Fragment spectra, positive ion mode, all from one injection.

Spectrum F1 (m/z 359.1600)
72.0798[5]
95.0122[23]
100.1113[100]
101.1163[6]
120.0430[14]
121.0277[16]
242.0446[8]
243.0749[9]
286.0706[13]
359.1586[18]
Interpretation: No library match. No formula scored well. Low-mass fragments fit 100.1113 C6H14N+, 95.0122 C5H3O2+, 72.0798 C4H10N+. Eluted at 335 s.

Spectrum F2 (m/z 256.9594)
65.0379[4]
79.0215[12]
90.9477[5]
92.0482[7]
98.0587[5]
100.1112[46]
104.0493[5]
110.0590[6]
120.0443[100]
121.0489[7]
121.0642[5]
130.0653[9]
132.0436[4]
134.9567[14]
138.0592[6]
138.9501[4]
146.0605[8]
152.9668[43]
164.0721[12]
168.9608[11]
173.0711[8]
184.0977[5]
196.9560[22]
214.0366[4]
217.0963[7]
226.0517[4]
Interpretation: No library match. No formula scored well. Eluted at 336 s.

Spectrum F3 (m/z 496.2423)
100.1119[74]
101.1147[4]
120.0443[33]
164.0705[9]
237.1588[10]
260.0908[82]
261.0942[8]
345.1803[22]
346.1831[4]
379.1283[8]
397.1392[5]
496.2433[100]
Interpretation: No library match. Formula candidates: C25H39NO7P+, score 0.26. Low-mass fragments fit 100.1119 C6H14N+. Eluted at 337 s.

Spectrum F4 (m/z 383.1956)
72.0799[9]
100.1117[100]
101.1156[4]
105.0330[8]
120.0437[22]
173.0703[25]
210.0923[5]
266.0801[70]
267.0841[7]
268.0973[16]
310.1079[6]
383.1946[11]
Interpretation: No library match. No formula scored well. Low-mass fragments fit 100.1117 C6H14N+, 72.0799 C4H10N+. Eluted at 337 s.

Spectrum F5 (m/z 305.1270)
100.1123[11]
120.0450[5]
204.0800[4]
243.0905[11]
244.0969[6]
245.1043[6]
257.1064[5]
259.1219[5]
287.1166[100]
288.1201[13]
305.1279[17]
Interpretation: Ion formula probably C19H17N2O2+. Estimated probability 0.69. Eluted at 338 s.
Peak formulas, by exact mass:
- 204.0800 C15H10N+
- 243.0905 C17H11N2+ (loss of C2H6O2)
- 245.1043 C17H13N2+ (loss of C2H4O2)
- 257.1064 C18H13N2+ (loss of CH4O2)
- 259.1219 C18H15N2+ (loss of CH2O2)
- 287.1166 C19H15N2O+ (loss of H2O)
- 305.1279 C19H17N2O2+ precursor

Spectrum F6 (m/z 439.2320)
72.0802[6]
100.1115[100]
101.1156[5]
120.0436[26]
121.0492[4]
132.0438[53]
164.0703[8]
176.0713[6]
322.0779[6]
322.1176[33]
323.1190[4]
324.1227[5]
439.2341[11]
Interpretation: Ion formula probably C24H31N4O4+. Estimated probability 0.51. Eluted at 338 s.
Peak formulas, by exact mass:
- 72.0802 C4H10N+
- 100.1115 C6H14N+
- 132.0438 C8H6NO+
- 164.0703 C9H10NO2+
- 322.1176 C18H16N3O3+
- 439.2341 C24H31N4O4+ precursor

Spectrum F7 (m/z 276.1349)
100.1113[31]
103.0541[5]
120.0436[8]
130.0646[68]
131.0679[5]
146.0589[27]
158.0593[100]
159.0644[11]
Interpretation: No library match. Formula candidates: C12H23NO4P+, score 0.25. Low-mass fragments fit 130.0646 C9H8N+, 100.1113 C6H14N+. Commonly read as 130.0646 (indole methylene), though other structures fit. Eluted at 339 s.

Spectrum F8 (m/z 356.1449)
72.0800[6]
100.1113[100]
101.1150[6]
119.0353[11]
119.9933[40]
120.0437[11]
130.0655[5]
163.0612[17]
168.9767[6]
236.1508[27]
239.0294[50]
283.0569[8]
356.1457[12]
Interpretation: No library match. No formula scored well. Low-mass fragments fit 100.1113 C6H14N+, 72.0800 C4H10N+. Eluted at 341 s.

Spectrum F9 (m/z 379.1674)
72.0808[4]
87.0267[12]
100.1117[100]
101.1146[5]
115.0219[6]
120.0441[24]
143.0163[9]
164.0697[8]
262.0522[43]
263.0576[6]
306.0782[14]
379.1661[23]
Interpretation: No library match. Formula candidates: C19H27N2O4S+, score 0.12. Low-mass fragments fit 100.1117 C6H14N+. Eluted at 341 s.

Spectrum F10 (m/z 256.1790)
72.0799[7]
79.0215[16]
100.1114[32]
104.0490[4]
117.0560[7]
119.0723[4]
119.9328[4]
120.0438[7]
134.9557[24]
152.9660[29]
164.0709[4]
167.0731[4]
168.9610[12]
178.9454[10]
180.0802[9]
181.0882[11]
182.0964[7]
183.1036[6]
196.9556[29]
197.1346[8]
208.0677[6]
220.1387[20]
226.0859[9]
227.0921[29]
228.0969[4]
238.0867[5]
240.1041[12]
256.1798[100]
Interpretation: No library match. No formula scored well. Low-mass fragments fit 104.0490 C7H6N+, 100.1114 C6H14N+, 72.0799 C4H10N+. Eluted at 343 s.

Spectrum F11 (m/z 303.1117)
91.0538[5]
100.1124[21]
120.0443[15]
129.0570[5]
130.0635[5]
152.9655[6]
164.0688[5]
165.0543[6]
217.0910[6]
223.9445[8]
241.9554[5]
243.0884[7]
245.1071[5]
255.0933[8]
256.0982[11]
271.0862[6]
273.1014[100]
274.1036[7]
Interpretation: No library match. No formula scored well. Losses from the precursor: CH2O to 273.1014. Low-mass fragments fit 100.1124 C6H14N+, 91.0538 C7H7+. Eluted at 344 s.

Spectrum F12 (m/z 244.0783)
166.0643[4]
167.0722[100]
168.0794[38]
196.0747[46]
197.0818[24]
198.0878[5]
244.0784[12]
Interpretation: C14H14NOS+; most likely C14H13NOS as [M+H]+. No structure assigned. Estimated probability 0.72. Eluted at 345 s.
Peak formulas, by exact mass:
- 166.0643 C12H8N+ (loss of C2H6OS)
- 168.0794 C12H10N+ (loss of C2H4OS)
- 196.0747 C13H10NO+ (loss of CH4S)
- 244.0784 C14H14NOS+ precursor

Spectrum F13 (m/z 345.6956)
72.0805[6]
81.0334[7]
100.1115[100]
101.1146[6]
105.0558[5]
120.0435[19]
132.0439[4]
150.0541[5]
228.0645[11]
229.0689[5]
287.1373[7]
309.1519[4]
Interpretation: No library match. No formula scored well. Low-mass fragments fit 100.1115 C6H14N+, 72.0805 C4H10N+. Eluted at 346 s.

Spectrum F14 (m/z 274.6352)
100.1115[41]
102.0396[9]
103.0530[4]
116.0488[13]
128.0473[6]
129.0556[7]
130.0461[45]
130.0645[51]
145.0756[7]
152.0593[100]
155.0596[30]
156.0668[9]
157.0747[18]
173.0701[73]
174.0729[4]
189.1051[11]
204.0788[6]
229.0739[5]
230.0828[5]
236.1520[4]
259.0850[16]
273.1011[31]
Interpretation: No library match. No formula scored well. Eluted at 347 s.

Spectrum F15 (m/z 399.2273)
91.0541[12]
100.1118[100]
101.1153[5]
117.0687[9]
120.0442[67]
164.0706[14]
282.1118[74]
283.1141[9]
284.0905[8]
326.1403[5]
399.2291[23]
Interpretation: Tentatively CCc1ccc(OCC(=O)Nc2ccc(C(=O)OCCN(CC)CC)cc2)cc1 or a related isomer (C23H30N2O4, [M+H]+). Class: Benzene and substituted derivatives. Estimated probability 0.51. Eluted at 348 s.
Peak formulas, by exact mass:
- 91.0541 C7H7+
- 100.1118 C6H14N+
- 117.0687 C9H9+
- 164.0706 C9H10NO2+
- 282.1118 C17H16NO3+
- 284.0905 C16H14NO4+
- 399.2291 C23H31N2O4+ precursor

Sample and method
Mass spectrometer: ESI-qQTOF Impact II
Sample: medium: A1 medium; run type: medium control
Title: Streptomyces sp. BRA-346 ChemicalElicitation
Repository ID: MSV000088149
